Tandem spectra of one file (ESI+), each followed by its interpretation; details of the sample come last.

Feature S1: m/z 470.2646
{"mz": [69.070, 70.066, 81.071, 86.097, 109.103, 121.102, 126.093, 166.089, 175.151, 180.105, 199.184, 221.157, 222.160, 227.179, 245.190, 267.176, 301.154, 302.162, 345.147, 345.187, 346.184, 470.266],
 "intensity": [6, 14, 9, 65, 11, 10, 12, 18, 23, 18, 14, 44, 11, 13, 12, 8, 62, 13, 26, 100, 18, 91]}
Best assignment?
By mass alone: 121.102 C9H13+, 86.097 C5H12N+, 81.071 C6H9+, 70.066 C4H8N+, 69.070 C5H9+. Often a marker: 86.097 (leucine or isoleucine immonium); isomers are possible. Elutes at 190 s.

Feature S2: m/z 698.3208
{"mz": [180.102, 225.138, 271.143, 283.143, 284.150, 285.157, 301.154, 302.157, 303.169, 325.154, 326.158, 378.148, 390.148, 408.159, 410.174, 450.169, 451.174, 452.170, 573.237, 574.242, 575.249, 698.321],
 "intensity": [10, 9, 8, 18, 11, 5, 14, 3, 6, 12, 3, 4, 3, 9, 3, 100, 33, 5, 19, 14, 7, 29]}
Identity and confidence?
C35H48N5O8S+; most likely C35H47N5O8S as [M+H]+. No structure assigned. Elutes at 192 s.
Peak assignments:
  698.321: C35H48N5O8S+ precursor
  574.242: C33H36NO8+ loss of C2H12N4S
  573.237: C28H37N4O7S+ loss of C7H11NO
  452.170: C25H26NO7+
  303.169: C17H23N2O3+
  285.157: C12H21N4O4+
  180.102: C10H14NO2+

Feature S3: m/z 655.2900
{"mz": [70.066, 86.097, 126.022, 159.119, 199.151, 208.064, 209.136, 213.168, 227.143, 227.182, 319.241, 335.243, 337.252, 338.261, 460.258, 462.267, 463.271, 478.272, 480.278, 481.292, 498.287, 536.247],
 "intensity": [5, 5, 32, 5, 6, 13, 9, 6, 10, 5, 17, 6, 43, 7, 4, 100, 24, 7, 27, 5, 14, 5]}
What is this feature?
C28H51N2O11S2+; most likely C28H47NO11S2 as [M+NH4]+. No structure assigned. Elutes at 194 s.
Peak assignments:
  498.287: C26H44NO6S+ loss of C2H7NO5S
  227.182: C14H27S+
  227.143: C16H19O+
  213.168: C13H25S+
  209.136: C13H21S+
  208.064: C7H14NO4S+
  199.151: C12H23S+
  159.119: C9H19S+
  126.022: C2H8NO3S+
  86.097: C5H12N+
  70.066: C4H8N+

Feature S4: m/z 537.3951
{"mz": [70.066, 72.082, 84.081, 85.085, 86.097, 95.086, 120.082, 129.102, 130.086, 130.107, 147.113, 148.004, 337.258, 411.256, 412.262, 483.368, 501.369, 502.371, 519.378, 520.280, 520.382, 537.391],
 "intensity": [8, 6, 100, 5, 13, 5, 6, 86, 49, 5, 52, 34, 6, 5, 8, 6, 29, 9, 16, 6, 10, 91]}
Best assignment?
By mass alone: 95.086 C7H11+, 86.097 C5H12N+, 84.081 C5H10N+, 72.082 C4H10N+, 70.066 C4H8N+. Often a marker: 84.081 (lysine or pipecolate immonium); isomers are possible. Elutes at 189 s.

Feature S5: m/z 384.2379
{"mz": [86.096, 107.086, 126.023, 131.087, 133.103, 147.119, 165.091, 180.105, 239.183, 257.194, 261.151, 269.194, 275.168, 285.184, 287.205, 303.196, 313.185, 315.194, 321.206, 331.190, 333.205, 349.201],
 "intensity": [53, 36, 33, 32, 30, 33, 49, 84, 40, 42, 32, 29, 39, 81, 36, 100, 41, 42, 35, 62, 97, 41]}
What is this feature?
Composition C20H34NO6+; not identified further. Elutes at 187 s.

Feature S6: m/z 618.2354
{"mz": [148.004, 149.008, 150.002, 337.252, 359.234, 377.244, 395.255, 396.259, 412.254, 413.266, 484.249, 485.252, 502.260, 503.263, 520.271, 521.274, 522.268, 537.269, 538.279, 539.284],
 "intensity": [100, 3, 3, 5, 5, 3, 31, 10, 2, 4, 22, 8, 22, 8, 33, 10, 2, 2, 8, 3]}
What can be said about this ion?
Tentatively 3-Sulfocholyltaurine, CC(CCC(=O)NCCS(=O)(=O)O)C1CCC2C3C(O)CC4CC(OS(=O)(=O)O)CCC4(C)C3CC(O)C12C or a related isomer (C26H45NO10S2, [M+Na]+). Likely class: Steroids and steroid derivatives. Elutes at 193 s.
Possible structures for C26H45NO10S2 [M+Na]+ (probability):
  3-Sulfocholyltaurine, CC(CCC(=O)NCCS(=O)(=O)O)C1CCC2C3C(O)CC4CC(OS(=O)(=O)O)CCC4(C)C3CC(O)C12C 0.14
  CC(CCC(=O)NCCS(=O)(=O)O)C1CCC2C3C(OS(=O)(=O)O)CC4CC(O)CCC4(C)C3CC(O)C12C 0.09
  CC(CCC(=O)NCCS(=O)(=O)O)C1CCC2C3C(OS(=O)(=O)O)C(O)C4CC(O)CCC4(C)C3CCC12C 0.07
  not listed 0.70
Peak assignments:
  538.279: C26H45NNaO7S+ loss of SO3
  520.271: C26H43NNaO6S+ loss of H2O4S
  413.266: C24H38NaO4+

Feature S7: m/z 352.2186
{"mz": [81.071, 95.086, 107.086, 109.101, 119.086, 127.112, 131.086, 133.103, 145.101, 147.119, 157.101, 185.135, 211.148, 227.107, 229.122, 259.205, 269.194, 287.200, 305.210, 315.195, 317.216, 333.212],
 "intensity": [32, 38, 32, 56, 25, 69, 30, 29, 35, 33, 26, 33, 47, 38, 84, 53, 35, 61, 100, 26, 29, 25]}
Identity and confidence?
Ion formula probably C20H31O5+. What was isolated is the M+1 isotope of that ion. Elutes at 192 s.

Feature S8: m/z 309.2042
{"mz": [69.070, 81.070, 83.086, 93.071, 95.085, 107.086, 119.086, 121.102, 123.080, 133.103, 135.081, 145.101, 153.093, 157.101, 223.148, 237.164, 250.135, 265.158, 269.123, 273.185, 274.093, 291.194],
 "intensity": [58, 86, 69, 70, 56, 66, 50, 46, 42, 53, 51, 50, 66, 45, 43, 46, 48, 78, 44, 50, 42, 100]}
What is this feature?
Ion formula probably C18H29O4+. Elutes at 191 s.
Peak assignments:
  291.194: C18H27O3+ loss of H2O
  273.185: C18H25O2+ loss of 2 H2O
  237.164: C18H21+ loss of H8O4
  223.148: C17H19+ loss of CH10O4
  157.101: C12H13+ loss of C6H16O4
  145.101: C11H13+ loss of C7H16O4
  135.081: C9H11O+ loss of C9H18O3
  123.080: C8H11O+ loss of C10H18O3
  121.102: C9H13+ loss of C9H16O4
  119.086: C9H11+ loss of C9H18O4
  107.086: C8H11+
  95.085: C7H11+
  93.071: C7H9+
  83.086: C6H11+
  81.070: C6H9+
  69.070: C5H9+

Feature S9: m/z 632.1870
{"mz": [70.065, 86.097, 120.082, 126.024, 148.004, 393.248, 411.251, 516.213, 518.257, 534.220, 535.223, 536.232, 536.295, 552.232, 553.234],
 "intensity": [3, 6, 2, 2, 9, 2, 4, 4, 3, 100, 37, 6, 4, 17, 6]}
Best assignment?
Precursor loses SO3 to 552.232. By mass alone: 86.097 C5H12N+. Elutes at 186 s.

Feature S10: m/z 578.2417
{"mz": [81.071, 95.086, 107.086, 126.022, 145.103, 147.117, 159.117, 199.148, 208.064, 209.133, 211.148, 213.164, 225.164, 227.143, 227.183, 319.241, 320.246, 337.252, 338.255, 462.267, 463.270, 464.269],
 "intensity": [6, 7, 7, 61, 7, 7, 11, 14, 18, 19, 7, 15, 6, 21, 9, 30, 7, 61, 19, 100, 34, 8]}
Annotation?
Tentatively 3-Sulfocholyltaurine, CC(CCC(=O)NCCS(=O)(=O)O)C1CCC2C3C(O)CC4CC(OS(=O)(=O)O)CCC4(C)C3CC(O)C12C or a related isomer (C26H45NO10S2, [M+H-H2O]+). Likely class: Steroids and steroid derivatives. Elutes at 195 s.
Possible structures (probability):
  3-Sulfocholyltaurine, CC(CCC(=O)NCCS(=O)(=O)O)C1CCC2C3C(O)CC4CC(OS(=O)(=O)O)CCC4(C)C3CC(O)C12C as [M+H-H2O]+ 0.20
  CC(CCC(=O)NCCS(=O)(=O)O)C1CCC2C3C(OS(=O)(=O)O)CC4CC(O)CCC4(C)C3CC(O)C12C as [M+H-H2O]+ 0.07
  CC(CCC(=O)NCCS(=O)(=O)O)C1CCC2C3C(O)C=C4CC(OS(=O)(=O)O)CCC4(C)C3CCC12C as [M+H]+ 0.06
  not listed 0.67
Peak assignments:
  462.267: C22H40NO9+ loss of C4H4S2
  337.252: C24H33O+
  319.241: C24H31+
  227.183: C14H27S+
  227.143: C16H19O+
  225.164: C17H21+
  213.164: C16H21+
  211.148: C16H19+
  209.133: C16H17+
  208.064: C7H14NO4S+
  199.148: C15H19+
  159.117: C12H15+
  147.117: C11H15+
  126.022: C2H8NO3S+
  107.086: C8H11+
  95.086: C7H11+
  81.071: C6H9+

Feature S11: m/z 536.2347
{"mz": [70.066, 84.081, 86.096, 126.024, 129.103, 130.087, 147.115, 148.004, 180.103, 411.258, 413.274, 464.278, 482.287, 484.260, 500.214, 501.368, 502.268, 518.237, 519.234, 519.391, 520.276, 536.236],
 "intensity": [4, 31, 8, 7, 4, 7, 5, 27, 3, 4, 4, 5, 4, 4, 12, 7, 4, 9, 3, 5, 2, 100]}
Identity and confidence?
Precursor loses 2 H2O to 500.214. By mass alone: 129.103 C6H13N2O+, 86.096 C5H12N+, 84.081 C5H10N+, 70.066 C4H8N+. Often a marker: 86.096 (leucine or isoleucine immonium), 84.081 (lysine or pipecolate immonium); isomers are possible. Elutes at 196 s.

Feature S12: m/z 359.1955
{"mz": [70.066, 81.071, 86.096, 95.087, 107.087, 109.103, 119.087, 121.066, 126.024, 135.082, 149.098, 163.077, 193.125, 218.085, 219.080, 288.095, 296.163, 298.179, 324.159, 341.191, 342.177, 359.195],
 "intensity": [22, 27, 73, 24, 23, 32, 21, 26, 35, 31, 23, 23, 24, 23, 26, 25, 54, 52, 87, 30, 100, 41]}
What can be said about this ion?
Ion formula probably C20H27N2O4+. Elutes at 185 s.

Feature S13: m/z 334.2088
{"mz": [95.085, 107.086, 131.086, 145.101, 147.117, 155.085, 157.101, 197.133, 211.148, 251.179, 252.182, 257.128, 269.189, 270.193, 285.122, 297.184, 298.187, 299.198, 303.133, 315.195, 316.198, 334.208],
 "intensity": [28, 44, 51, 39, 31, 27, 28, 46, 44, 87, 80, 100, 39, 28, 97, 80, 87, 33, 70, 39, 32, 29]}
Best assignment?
Composition C20H29O4+; not identified further. What was isolated is the M+1 isotope of that ion. Elutes at 188 s.

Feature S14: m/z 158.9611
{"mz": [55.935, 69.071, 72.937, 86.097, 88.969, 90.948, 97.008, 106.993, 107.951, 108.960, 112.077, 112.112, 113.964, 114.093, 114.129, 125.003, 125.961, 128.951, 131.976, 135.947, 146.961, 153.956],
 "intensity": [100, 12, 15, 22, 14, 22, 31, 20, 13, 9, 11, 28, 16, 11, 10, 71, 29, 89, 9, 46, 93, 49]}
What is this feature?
Likely inorganic or metal-containing ion. Elutes at 189 s.

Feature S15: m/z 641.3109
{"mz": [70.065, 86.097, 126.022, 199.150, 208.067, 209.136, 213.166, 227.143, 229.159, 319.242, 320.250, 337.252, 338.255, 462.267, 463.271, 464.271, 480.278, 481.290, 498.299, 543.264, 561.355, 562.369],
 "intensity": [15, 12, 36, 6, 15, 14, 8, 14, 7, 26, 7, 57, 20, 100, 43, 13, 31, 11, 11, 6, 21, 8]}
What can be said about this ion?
Precursor loses SO3 to 561.355. By mass alone: 86.097 C5H12N+, 70.065 C4H8N+. Often a marker: 70.065 (proline immonium); isomers are possible. Elutes at 193 s.

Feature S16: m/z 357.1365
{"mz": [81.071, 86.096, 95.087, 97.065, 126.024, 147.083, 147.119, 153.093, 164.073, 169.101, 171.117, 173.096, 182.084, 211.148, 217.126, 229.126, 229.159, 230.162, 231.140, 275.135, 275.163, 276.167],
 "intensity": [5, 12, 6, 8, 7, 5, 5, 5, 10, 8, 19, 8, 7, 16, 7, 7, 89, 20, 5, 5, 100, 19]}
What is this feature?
By mass alone: 171.117 C13H15+, 169.101 C13H13+, 95.087 C7H11+, 86.096 C5H12N+, 81.071 C6H9+. Elutes at 188 s.

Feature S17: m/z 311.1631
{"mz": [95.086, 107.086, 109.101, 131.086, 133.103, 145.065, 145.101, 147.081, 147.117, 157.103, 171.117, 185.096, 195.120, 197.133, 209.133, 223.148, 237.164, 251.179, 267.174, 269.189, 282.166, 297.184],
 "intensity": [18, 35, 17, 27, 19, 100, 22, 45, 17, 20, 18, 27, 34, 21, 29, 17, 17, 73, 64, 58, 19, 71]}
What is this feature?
Ion formula probably C20H23O3+. This scan alone may not settle the call. Elutes at 190 s.
Peak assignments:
  267.174: C19H23O+ loss of CO2
  237.164: C18H21+ loss of C2H2O3
  223.148: C17H19+ loss of C3H4O3
  209.133: C16H17+ loss of C4H6O3
  197.133: C15H17+ loss of C5H6O3
  185.096: C13H13O+ loss of C7H10O2
  171.117: C13H15+ loss of C7H8O3
  147.117: C11H15+ loss of C9H8O3
  147.081: C10H11O+ loss of C10H12O2
  145.101: C11H13+ loss of C9H10O3
  145.065: C10H9O+ loss of C10H14O2
  131.086: C10H11+ loss of C10H12O3
  109.101: C8H13+
  107.086: C8H11+
  95.086: C7H11+

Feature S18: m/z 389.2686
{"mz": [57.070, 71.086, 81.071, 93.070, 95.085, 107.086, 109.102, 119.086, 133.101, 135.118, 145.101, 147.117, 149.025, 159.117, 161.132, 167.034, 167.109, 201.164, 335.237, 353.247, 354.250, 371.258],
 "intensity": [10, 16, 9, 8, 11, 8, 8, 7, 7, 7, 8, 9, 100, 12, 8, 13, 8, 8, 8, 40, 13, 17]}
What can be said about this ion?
C24H37O4+; most likely C24H36O4 as [M+H]+. No structure assigned. Elutes at 186 s.
Possible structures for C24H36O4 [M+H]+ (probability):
  3,12-Diketocholanic acid, CC(CCC(=O)O)C1CCC2C3CCC4CC(=O)CCC4(C)C3CC(=O)C12C 0.06
  CC(=O)OC1CCC2(C)C(CC=C3C2CCC2(C)C3CCC2C(C)C(=O)O)C1 0.06
  not listed 0.88
Peak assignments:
  371.258: C24H35O3+ loss of H2O
  353.247: C24H33O2+ loss of 2 H2O
  335.237: C24H31O+ loss of 3 H2O
  201.164: C15H21+ loss of C9H16O4
  167.034: C8H7O4+
  161.132: C12H17+
  159.117: C12H15+
  147.117: C11H15+
  145.101: C11H13+
  133.101: C10H13+
  119.086: C9H11+
  109.102: C8H13+
  107.086: C8H11+
  95.085: C7H11+
  93.070: C7H9+
  81.071: C6H9+
  71.086: C5H11+
  57.070: C4H9+

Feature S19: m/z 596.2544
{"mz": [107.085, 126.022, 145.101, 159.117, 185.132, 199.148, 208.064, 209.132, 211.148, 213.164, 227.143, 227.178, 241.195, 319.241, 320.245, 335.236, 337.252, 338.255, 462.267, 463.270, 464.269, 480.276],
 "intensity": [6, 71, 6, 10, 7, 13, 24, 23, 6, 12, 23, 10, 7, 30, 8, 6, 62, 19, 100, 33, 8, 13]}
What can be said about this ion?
Tentatively 3-Sulfocholyltaurine, CC(CCC(=O)NCCS(=O)(=O)O)C1CCC2C3C(O)CC4CC(OS(=O)(=O)O)CCC4(C)C3CC(O)C12C or a related isomer (C26H45NO10S2, [M+H]+). Likely class: Steroids and steroid derivatives. Elutes at 192 s.
Possible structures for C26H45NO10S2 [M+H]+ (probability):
  3-Sulfocholyltaurine, CC(CCC(=O)NCCS(=O)(=O)O)C1CCC2C3C(O)CC4CC(OS(=O)(=O)O)CCC4(C)C3CC(O)C12C 0.40
  CC(CCC(=O)NCCS(=O)(=O)O)C1CCC2C3C(OS(=O)(=O)O)CC4CC(O)CCC4(C)C3CC(O)C12C 0.13
  CC(CCC(=O)NCCS(=O)(=O)O)C1CCC2C3C(OS(=O)(=O)O)C(O)C4CC(O)CCC4(C)C3CCC12C 0.06
  not listed 0.41
Peak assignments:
  462.267: C22H40NO9+ loss of C4H6OS2
  337.252: C24H33O+
  335.236: C24H31O+
  319.241: C24H31+
  241.195: C18H25+
  227.178: C17H23+
  227.143: C16H19O+
  213.164: C16H21+
  211.148: C16H19+
  209.132: C16H17+
  208.064: C7H14NO4S+
  199.148: C15H19+
  185.132: C14H17+
  159.117: C12H15+
  145.101: C11H13+
  126.022: C2H8NO3S+
  107.085: C8H11+

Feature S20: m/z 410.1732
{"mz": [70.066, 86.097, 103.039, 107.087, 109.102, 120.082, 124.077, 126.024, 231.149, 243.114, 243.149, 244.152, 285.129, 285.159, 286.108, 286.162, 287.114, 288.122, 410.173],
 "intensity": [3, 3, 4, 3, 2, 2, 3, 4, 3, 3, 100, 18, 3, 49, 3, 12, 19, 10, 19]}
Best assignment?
Ion formula probably C19H28N3O5S+. Elutes at 193 s.
Peak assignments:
  410.173: C19H28N3O5S+ precursor
  288.122: C16H18NO4+ loss of C3H10N2OS
  287.114: C16H17NO4+•
  285.159: C17H21N2O2+ loss of C2H7NO3S
  243.149: C15H19N2O+ loss of C4H9NO4S

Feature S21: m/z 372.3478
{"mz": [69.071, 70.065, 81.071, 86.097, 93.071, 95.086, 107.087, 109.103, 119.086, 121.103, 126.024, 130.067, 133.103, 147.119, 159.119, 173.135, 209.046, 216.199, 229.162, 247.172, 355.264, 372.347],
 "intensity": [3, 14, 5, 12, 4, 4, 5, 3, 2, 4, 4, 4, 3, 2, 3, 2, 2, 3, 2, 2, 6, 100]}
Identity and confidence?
Ion formula probably C22H46NO3+. This scan alone may not settle the call. Elutes at 196 s.
Peak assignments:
  372.347: C22H46NO3+ precursor
  119.086: C9H11+
  95.086: C7H11+
  93.071: C7H9+
  86.097: C5H12N+
  81.071: C6H9+
  70.065: C4H8N+
  69.071: C5H9+

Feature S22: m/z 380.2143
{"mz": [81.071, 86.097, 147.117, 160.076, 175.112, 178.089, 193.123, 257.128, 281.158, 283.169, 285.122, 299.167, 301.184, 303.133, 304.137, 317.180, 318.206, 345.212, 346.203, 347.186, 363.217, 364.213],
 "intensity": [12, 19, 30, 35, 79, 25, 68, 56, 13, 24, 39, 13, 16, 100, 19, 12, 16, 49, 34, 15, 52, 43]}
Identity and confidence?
By mass alone: 147.117 C11H15+, 86.097 C5H12N+, 81.071 C6H9+. Often a marker: 86.097 (leucine or isoleucine immonium); isomers are possible. Elutes at 187 s.

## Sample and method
Organism or sample type: Mus musculus
Instrument: Q-Exactive
Preparation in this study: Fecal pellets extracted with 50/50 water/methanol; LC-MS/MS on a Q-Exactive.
Sample metadata: cage: 2; genotype: LDLR knockout; setting: In chamber; medium: high-fat diet; extract: 50/50 water/methanol; material: feces; dose: 8 weeks; time: collection 8; latitude and longitude as deposited: 32.84 N, 117.26 W; treatment: intermittent hypoxia (IHH)
Study: Mouse Fecal Metabolites
